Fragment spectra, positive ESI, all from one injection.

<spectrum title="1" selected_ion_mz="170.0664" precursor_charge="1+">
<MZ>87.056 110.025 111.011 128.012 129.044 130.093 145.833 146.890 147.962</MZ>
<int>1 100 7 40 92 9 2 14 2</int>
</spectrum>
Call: Probably not a sample metabolite as such: magnesium adduct ion, MgC7H11N2Na+. A better scan would help confirm this. (p = 0.72). Retention time: 288 s. Collision energy 35.

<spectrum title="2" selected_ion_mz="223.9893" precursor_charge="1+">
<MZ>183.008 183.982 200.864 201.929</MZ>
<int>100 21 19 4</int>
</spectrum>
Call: Likely inorganic or metal-containing ion. A better scan would help confirm this. (p = 0.78). Retention time: 288 s. Collision energy 35.

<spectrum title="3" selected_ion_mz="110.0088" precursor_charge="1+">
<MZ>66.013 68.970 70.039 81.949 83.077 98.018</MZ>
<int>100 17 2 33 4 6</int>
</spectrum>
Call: Likely inorganic or metal-containing ion. A better scan would help confirm this. (p = 0.76). Retention time: 286 s. Collision energy 35.

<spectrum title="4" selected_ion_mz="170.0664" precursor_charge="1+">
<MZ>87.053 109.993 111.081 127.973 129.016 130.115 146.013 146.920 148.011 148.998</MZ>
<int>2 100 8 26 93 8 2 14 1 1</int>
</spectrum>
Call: Probably not a sample metabolite as such: magnesium adduct ion, MgC7H11N2Na+. (p = 0.60). Retention time: 289 s. Collision energy 35.

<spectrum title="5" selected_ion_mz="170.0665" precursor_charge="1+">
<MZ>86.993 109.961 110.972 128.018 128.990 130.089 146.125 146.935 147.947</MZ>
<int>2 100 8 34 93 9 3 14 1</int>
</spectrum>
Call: Probably not a sample metabolite as such: magnesium adduct ion, MgC7H11N2Na+. A better scan would help confirm this. (p = 0.72). Retention time: 286 s. Collision energy 35.

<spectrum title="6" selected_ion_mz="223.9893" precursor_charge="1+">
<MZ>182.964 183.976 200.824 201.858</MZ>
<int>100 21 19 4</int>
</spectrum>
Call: Likely inorganic or metal-containing ion. (p = 0.65). Retention time: 286 s. Collision energy 35.

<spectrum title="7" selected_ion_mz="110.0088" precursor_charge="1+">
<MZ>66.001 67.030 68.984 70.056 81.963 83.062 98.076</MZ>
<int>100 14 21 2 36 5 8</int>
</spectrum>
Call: Likely inorganic or metal-containing ion. A better scan would help confirm this. (p = 0.77). Retention time: 287 s. Collision energy 35.

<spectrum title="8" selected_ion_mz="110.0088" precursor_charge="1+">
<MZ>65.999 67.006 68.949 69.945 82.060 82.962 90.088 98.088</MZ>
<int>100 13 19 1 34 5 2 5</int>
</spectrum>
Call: Likely inorganic or metal-containing ion. A better scan would help confirm this. (p = 0.76). Retention time: 289 s. Collision energy 35.

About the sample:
Listed for the study as a whole: Jatropha curcas, blank sample
Instrument: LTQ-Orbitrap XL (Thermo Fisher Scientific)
Run details: tissue: fruit; organism: Jatropha curcas; isolate: KDRI2022_SE15_JC0002; dev stage: stage 2
Title: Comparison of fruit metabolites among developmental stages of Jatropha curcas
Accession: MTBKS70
